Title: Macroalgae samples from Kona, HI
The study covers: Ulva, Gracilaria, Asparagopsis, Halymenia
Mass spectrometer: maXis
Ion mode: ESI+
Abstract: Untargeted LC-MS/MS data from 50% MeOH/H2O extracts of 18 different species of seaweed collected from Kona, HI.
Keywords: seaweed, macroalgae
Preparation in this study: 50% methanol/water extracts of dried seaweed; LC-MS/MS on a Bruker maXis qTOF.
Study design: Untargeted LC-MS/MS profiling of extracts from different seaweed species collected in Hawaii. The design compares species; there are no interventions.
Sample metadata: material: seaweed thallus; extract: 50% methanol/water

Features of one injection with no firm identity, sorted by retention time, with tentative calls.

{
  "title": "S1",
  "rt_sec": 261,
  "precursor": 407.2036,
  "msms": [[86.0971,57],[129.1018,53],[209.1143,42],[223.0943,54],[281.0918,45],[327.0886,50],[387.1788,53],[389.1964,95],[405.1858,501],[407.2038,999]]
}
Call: Fragments with one fitting formula: 86.0971 C5H12N+. Candidate ion formulas, none certain: C17H31N2O9+ (45% of fragment height). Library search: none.

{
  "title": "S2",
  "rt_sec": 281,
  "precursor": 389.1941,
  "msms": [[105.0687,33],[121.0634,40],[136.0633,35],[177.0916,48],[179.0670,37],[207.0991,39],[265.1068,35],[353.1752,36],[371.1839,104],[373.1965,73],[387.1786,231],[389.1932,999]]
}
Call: Ion formula probably C20H30NaO6+. A better scan would help confirm this.

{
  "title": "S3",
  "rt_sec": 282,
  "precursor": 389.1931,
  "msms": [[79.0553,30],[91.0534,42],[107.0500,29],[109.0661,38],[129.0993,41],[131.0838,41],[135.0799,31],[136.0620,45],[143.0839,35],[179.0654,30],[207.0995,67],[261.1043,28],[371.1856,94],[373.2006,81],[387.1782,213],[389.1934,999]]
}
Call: Ion formula C20H30NaO6+; adduct and structure open.

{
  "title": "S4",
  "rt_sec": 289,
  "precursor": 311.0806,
  "msms": [[92.0497,129,"C6H6N+"],[108.0447,338,"C6H6NO+"],[127.0500,44,"C5H7N2O2+"],[141.0530,60],[154.0610,82,"C6H8N3O2+"],[155.0684,81],[156.0108,363,"C6H6NO2S+"],[156.0763,999,"C6H10N3O2+"],[157.0785,51],[173.0581,80],[218.0218,99],[230.0780,40],[245.1026,118,"C12H13N4O2+ (loss of H2O2S)"],[311.0804,210,"C12H15N4O4S+ precursor"]]
}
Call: [M+H]+ of C12H14N4O4S, probably Sulfadimethoxine, COc1cc(NS(=O)(=O)c2ccc(N)cc2)nc(OC)n1. Class: Benzene and substituted derivatives.
Ranked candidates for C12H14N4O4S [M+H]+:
  Sulfadimethoxine, COc1cc(NS(=O)(=O)c2ccc(N)cc2)nc(OC)n1: 79%
  sulphamoprine, COc1cc(OC)nc(NS(=O)(=O)c2ccc(N)cc2)n1: 9%
  Sulfadoxine, COc1ncnc(NS(=O)(=O)c2ccc(N)cc2)c1OC: 5%
  none of these: 7%

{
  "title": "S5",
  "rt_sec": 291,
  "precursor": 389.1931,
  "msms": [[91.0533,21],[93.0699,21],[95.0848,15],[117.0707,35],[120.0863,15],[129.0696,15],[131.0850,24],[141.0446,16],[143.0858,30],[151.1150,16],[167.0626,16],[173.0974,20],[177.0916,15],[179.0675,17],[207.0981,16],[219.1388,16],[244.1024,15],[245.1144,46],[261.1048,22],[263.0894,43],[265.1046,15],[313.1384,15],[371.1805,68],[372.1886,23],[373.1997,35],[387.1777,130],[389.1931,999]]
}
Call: Ion formula C20H30NaO6+; adduct and structure open.

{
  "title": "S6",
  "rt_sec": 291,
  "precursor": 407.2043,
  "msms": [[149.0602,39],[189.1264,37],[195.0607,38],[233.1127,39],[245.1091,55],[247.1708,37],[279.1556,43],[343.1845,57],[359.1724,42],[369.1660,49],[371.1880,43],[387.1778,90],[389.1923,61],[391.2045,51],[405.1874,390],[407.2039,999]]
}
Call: Ion formula probably C20H32NaO7+. A better scan would help confirm this.

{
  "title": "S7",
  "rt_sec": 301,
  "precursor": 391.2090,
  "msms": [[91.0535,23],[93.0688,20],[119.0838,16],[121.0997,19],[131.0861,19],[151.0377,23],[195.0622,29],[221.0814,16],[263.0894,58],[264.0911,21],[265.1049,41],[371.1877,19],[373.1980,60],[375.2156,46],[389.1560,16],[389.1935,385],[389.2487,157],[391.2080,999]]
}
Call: Likely formula C20H32O6 ([M+Na]+, ion C20H32NaO6+).

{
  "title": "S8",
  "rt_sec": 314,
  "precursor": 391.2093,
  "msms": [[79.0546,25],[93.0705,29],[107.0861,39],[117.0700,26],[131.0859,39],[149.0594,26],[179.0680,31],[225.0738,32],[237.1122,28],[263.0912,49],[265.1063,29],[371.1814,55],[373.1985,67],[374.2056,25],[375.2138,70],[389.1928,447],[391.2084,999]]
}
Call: Likely formula C20H32O6 ([M+Na]+, ion C20H32NaO6+).

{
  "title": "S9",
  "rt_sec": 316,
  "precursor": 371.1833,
  "msms": [[79.0544,122,"C6H7+"],[81.0699,142,"C6H9+"],[91.0532,245],[93.0695,210,"C7H9+"],[95.0505,203],[95.0855,157,"C7H11+"],[105.0685,211],[107.0493,144,"C7H7O+"],[111.0450,101,"C6H7O2+"],[117.0694,220,"C9H9+"],[119.0859,102,"C9H11+"],[121.0640,153,"C8H9O+"],[129.0687,189],[131.0851,150,"C10H11+"],[133.0636,111],[133.1018,137,"C10H13+"],[135.0804,91,"C9H11O+"],[135.1158,105],[137.0605,174,"C8H9O2+"],[143.0831,169],[145.1010,155,"C11H13+"],[147.0803,131,"C10H11O+"],[147.1169,153,"C11H15+"],[149.0597,106,"C9H9O2+"],[155.0835,104],[165.0927,89],[169.1016,187,"C13H13+"],[171.1147,102],[179.0671,330,"C8H12NaO3+"],[185.0970,114,"C13H13O+"],[187.1105,119],[217.1191,134,"C12H18NaO2+"],[245.1165,95,"C15H17O3+"],[355.1891,528],[369.1662,172],[371.1822,999,"C20H28NaO5+ precursor"]]
}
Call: Likely formula C20H28O5 ([M+Na]+, ion C20H28NaO5+).

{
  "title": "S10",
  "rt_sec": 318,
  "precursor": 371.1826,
  "msms": [[79.0539,130,"C6H7+"],[81.0699,171,"C6H9+"],[91.0547,239,"C7H7+"],[93.0707,173,"C7H9+"],[95.0505,104],[95.0850,135,"C7H11+"],[105.0698,397,"C8H9+"],[107.0472,130,"C5H8NaO+"],[107.0868,139],[117.0704,196,"C9H9+"],[119.0852,213,"C9H11+"],[121.0640,151,"C8H9O+"],[129.0694,282,"C10H9+"],[131.0851,100,"C10H11+"],[133.0646,169,"C9H9O+"],[133.1029,222],[135.0814,139,"C9H11O+"],[136.0750,109],[137.0606,158,"C8H9O2+"],[139.0767,156],[141.0710,134,"C11H9+"],[145.0651,206,"C10H9O+"],[145.0988,192],[151.1142,100],[155.0837,106],[159.1168,147,"C12H15+"],[161.0959,102,"C11H13O+"],[169.1004,180,"C13H13+"],[179.0676,185,"C8H12NaO3+"],[183.1130,123],[191.0686,125,"C9H12NaO3+"],[299.2028,120],[355.1882,605],[369.1399,103],[369.1675,160],[371.1816,999,"C20H28NaO5+ precursor"]]
}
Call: Ion formula probably C20H28NaO5+.

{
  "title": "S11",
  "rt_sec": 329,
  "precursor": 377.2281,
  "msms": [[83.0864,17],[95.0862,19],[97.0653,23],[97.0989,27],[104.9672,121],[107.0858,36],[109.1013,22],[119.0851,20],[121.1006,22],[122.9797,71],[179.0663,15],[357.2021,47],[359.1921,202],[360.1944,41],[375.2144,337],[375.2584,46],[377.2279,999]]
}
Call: Ion formula probably C20H34NaO5+. A better scan would help confirm this.

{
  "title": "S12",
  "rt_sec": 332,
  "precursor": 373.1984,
  "msms": [[91.0552,107,"C7H7+"],[93.0691,53,"C7H9+"],[95.0494,100,"C6H7O+"],[95.0857,60,"C7H11+"],[105.0702,52,"C8H9+"],[106.0710,33],[107.0852,30,"C8H11+"],[109.0996,35],[117.0696,42,"C9H9+"],[121.0655,69,"C8H9O+"],[129.0683,60],[131.0841,36],[133.0673,33],[137.0571,33,"C6H10NaO2+"],[139.0762,109,"C8H11O2+"],[145.1028,47],[149.0962,51,"C10H13O+"],[155.0854,95,"C12H11+"],[159.0836,40],[173.0979,57],[179.0673,95,"C8H12NaO3+"],[195.0638,56,"C8H12NaO4+"],[203.1056,31],[205.0831,40,"C10H14NaO3+"],[217.1171,30],[219.0975,32],[245.1229,51],[247.0945,69,"C12H16NaO4+"],[263.0891,40,"C12H16NaO5+"],[303.1260,30],[305.1424,38],[355.1816,36],[357.2030,141],[359.1918,42],[371.1826,370],[373.1977,999,"C20H30NaO5+ precursor"]]
}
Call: Likely formula C20H30O5 ([M+Na]+, ion C20H30NaO5+).
Ranked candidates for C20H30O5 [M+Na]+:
  Andrographolide, C=C1CCC2C(C)(CO)C(O)CCC2(C)C1CC=C1C(=O)OCC1O: 10%
  flexilarin G, C=C1C(=O)OC2(C)CCC1CC1OC1(C)CC=CC(C)(O)CCC2O: 7%
  C=C1C(=O)OC2(C)CCC1CC1OC1(C)CC(O)C=C(C)CCC2O: 4%
  C=C1CCC2C(C)(CO)C(O)CCC2(C)C1CC(O)C1=CCOC1=O: 3%
  none of these: 76%

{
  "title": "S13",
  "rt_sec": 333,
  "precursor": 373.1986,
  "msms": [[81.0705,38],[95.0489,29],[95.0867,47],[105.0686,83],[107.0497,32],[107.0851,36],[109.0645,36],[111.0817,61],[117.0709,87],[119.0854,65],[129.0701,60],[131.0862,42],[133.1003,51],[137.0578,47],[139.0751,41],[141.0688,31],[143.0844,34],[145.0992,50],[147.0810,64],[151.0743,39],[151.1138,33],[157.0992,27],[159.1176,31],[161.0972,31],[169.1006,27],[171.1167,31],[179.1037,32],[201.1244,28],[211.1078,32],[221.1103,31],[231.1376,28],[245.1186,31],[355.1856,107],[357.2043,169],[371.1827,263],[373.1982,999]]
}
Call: Likely formula C20H30O5 ([M+Na]+, ion C20H30NaO5+).

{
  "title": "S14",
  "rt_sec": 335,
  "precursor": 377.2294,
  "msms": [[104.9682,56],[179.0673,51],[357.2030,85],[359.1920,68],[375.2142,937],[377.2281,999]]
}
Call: Likely formula C20H34O5 ([M+Na]+, ion C20H34NaO5+).

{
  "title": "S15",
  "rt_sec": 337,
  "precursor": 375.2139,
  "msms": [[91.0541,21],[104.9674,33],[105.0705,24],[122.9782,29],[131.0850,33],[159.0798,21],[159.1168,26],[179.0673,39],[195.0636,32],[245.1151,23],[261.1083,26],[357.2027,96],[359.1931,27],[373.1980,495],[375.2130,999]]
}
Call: Likely formula C20H32O5 ([M+Na]+, ion C20H32NaO5+).

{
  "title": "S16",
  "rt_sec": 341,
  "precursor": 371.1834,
  "msms": [[81.0709,94,"C6H9+"],[91.0541,141,"C7H7+"],[93.0699,153,"C7H9+"],[95.0849,101,"C7H11+"],[105.0704,95,"C8H9+"],[107.0485,105,"C7H7O+"],[107.0859,168,"C8H11+"],[117.0714,246],[119.0863,197,"C9H11+"],[121.0998,94],[128.0600,96],[129.0703,133,"C10H9+"],[131.0853,213,"C10H11+"],[133.0649,116,"C9H9O+"],[133.1000,116],[135.0798,140,"C9H11O+"],[135.1178,77,"C10H15+"],[143.0847,78,"C11H11+"],[145.1011,136,"C11H13+"],[149.0591,84,"C9H9O2+"],[155.0870,184],[157.1018,115,"C12H13+"],[159.1158,143],[163.0733,85,"C8H12NaO2+"],[167.0873,97],[169.1004,144,"C13H13+"],[179.0653,143],[181.0997,167],[183.0812,78,"C13H11O+"],[183.1159,122],[185.1339,105],[197.1325,99,"C15H17+"],[199.1486,92,"C15H19+"],[247.0946,102,"C12H16NaO4+"],[355.2628,112],[371.1825,999,"C20H28NaO5+ precursor"]]
}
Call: Ion formula probably C20H28NaO5+. A better scan would help confirm this.
